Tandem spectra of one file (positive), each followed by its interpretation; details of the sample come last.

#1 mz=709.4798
Dominant, >50%: 597.4875 [C39H65O4+]. Intermediate, 10-50%: 79.0544 [C6H7+] 81.0699 [C6H9+] 93.0698 [C7H9+] 95.0855 [C7H11+] 107.0856 [C8H11+] 109.1012 [C8H13+] 121.1010 [C9H13+] 169.0258 [C4H10O5P+] 317.2482 [C21H33O2+]. Minor, <10%: 105.0698 [C8H9+] 112.9995 [CH6O4P+] 119.0856 [C9H11+] 133.1012 [C10H13+] 135.1162 [C10H15+] 145.1014 [C11H13+] 147.1170 149.1324 [C11H17+] 175.1487 [C13H19+] 243.2106 [C18H27+] 261.2220 [C18H29O+] 337.2733 [C21H37O3+].
-> [M+H]+ of C40H69O8P; a weak lead is CCC=CCC=CCC=CCCCCCCCC(=O)OC(COC(=O)CCCCCCCC=CCC=CCCCCC)COP(=O)(O)OC or something close to it. Likely class: Glycerophospholipids. (p = 0.55). Observed at 5.8 min.
Chance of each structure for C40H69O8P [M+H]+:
CCC=CCC=CCC=CCCCCCCCC(=O)OC(COC(=O)CCCCCCCC=CCC=CCCCCC)COP(=O)(O)OC (0.55)
other (0.45)

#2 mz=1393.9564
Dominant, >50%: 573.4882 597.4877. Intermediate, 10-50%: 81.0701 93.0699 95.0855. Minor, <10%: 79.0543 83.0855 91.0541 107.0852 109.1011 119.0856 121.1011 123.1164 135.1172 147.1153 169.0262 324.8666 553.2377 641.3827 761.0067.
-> The ion is C78H139O16P2+. Another ion of the same compound would help confirm this. Much of the strong signal is not assigned to this ion. Observed at 5.8 min.

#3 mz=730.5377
Dominant, >50%: 573.4878 [C37H65O4+] 601.5173 [C39H69O4+]. Intermediate, 10-50%: 81.0700 [C6H9+] 85.1012 [C6H13+] 93.0697 [C7H9+] 95.0855 [C7H11+] 107.0853 [C8H11+] 109.1011 [C8H13+] 121.1010 [C9H13+] 169.0263 [C4H10O5P+]. Minor, <10%: 79.0543 [C6H7+] 83.0858 [C6H11+] 91.0542 [C7H7+] 97.1012 105.0700 [C8H9+] 112.9999 [CH6O4P+] 123.1165 [C9H15+] 135.1166 [C10H15+].
-> Ion C40H77NO8P+, likely [M+NH4]+ of C40H73O8P; structure open. Likely class: Glycerophospholipids. (p = 0.95). Observed at 5.8 min.
Chance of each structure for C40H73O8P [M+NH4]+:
CCC=CCC=CCC=CCCCCCCCCCC(=O)OC(COC(=O)CCCCCCCCCCCCCCC)COP(=O)(O)OC (0.10)
CCC=CCC=CCC=CCCCCCCCC(=O)OC(COC(=O)CCCCCCCCCCCCCCC)COP(=O)(O)OCCC (in silico) (0.05)
CCC=CCC=CCC=CCCCCCCCC(=O)OC(COC(=O)CCCCCCCCCCCCCCCCC)COP(=O)(O)OC (0.04)
other (0.81)

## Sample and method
Source: Cucumis melo and Bacillus subtilis
Mass spectrometer: Q Exactive
Preparation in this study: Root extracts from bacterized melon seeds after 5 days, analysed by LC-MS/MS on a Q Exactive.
Run details: material: seed root; time: 5 days; setting: root position: extremo; strain: FZB42
Dataset: Bacterized roots 3
